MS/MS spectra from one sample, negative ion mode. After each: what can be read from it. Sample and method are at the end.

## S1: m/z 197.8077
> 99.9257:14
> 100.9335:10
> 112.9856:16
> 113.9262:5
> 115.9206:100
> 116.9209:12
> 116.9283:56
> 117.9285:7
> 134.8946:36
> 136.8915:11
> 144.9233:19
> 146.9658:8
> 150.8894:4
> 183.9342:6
Reads as inorganic or metal-containing ion. Estimated probability 0.80.

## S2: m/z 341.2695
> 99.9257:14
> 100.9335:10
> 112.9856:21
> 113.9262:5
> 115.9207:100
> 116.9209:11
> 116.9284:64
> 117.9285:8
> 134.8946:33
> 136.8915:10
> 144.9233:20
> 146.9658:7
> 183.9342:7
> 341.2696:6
The ion is C20H37O4-. A better scan would help confirm this. Much of the strong signal is not assigned to this ion.

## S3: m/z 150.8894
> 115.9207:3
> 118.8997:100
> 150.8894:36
Reads as inorganic or metal-containing ion. A better scan would help confirm this. Estimated probability 0.72.

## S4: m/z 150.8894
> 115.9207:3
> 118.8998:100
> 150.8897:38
Reads as inorganic or metal-containing ion. A better scan would help confirm this. Estimated probability 0.74.

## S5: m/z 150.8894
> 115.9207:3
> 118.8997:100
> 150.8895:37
Reads as inorganic or metal-containing ion. A better scan would help confirm this. Estimated probability 0.72.

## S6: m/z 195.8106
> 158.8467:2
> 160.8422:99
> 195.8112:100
Reads as inorganic or metal-containing ion. Estimated probability 0.80.

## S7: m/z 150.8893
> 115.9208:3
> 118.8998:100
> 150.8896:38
Reads as inorganic or metal-containing ion. A better scan would help confirm this. Estimated probability 0.78.

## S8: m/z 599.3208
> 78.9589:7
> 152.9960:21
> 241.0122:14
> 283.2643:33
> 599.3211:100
Likely the lipid LPI 18:0 (C27H53O12P, [M-H]-). Estimated probability 0.85.
Peak formulas, by exact mass: 599.3211 = C27H52O12P- (precursor); 283.2643 = C18H35O2-; 241.0122 = C6H10O8P-; 152.9960 = C3H6O5P-; 78.9589 = O3P-

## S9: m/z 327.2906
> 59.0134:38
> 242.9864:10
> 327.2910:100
Ion C20H39O3-, likely [M-H]- of C20H40O3; structure open. Estimated probability 0.82.
Peak formulas, by exact mass: 327.2910 = C20H39O3- (precursor); 59.0134 = C2H3O2-

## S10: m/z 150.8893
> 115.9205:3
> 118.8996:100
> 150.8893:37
Reads as inorganic or metal-containing ion. A better scan would help confirm this. Estimated probability 0.78.

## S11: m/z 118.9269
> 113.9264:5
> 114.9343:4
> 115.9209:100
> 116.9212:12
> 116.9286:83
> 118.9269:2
Reads as inorganic or metal-containing ion. Estimated probability 0.80.

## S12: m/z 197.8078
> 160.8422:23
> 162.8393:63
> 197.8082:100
Reads as inorganic or metal-containing ion. A better scan would help confirm this. Estimated probability 0.78.

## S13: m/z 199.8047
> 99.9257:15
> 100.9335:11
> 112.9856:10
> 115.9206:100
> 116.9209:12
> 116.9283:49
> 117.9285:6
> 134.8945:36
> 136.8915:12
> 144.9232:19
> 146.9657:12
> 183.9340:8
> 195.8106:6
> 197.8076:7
Reads as inorganic or metal-containing ion. Estimated probability 0.65.

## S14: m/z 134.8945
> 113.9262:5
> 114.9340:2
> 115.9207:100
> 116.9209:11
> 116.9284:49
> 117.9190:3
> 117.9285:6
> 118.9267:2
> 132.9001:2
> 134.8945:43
Reads as inorganic or metal-containing ion. Estimated probability 0.80.

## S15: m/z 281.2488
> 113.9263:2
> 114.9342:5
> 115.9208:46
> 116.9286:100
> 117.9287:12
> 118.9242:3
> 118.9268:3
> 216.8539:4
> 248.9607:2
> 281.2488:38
Ion formula probably C18H33O2-. Much of the strong signal is not assigned to this ion.

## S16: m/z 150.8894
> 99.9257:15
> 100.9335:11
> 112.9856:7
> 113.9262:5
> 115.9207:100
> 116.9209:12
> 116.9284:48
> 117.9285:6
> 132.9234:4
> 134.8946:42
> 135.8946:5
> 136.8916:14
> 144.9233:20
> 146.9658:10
Reads as inorganic or metal-containing ion. Estimated probability 0.80.

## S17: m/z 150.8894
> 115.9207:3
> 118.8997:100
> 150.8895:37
Reads as inorganic or metal-containing ion. A better scan would help confirm this. Estimated probability 0.72.

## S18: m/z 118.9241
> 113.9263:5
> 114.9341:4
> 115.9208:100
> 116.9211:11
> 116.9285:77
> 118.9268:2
Reads as inorganic or metal-containing ion. Estimated probability 0.80.

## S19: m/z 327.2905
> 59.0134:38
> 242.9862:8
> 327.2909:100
Ion C20H39O3-, likely [M-H]- of C20H40O3; structure open. Estimated probability 0.82.
Peak formulas, by exact mass: 327.2909 = C20H39O3- (precursor); 59.0134 = C2H3O2-

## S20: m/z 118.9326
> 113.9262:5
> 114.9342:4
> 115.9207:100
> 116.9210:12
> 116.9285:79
Reads as inorganic or metal-containing ion. Estimated probability 0.80.

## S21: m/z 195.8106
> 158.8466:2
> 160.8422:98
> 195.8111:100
Reads as inorganic or metal-containing ion. Estimated probability 0.80.

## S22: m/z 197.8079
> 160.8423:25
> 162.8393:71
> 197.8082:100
Reads as inorganic or metal-containing ion. A better scan would help confirm this. Estimated probability 0.78.

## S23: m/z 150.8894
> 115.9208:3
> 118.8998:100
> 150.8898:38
Reads as inorganic or metal-containing ion. A better scan would help confirm this. Estimated probability 0.74.

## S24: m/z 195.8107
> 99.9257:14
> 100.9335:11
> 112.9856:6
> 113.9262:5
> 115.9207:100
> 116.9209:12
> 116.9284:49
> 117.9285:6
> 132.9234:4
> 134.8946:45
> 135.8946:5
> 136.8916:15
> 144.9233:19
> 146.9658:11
Reads as inorganic or metal-containing ion. Estimated probability 0.80.

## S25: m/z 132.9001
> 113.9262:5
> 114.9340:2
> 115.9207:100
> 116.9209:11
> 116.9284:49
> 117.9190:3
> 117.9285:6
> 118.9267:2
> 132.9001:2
Reads as inorganic or metal-containing ion. Estimated probability 0.80.

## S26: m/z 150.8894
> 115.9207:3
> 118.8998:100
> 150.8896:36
Reads as inorganic or metal-containing ion. A better scan would help confirm this. Estimated probability 0.74.

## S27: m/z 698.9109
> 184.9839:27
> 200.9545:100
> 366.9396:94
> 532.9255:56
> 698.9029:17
Reads as inorganic or metal-containing ion. Estimated probability 0.80.

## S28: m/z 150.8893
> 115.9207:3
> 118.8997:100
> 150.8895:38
Reads as inorganic or metal-containing ion. A better scan would help confirm this. Estimated probability 0.78.

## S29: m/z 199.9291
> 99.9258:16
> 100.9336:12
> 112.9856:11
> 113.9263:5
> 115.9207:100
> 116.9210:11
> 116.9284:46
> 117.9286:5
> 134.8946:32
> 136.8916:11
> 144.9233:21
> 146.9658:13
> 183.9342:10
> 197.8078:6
Reads as inorganic or metal-containing ion. Estimated probability 0.80.
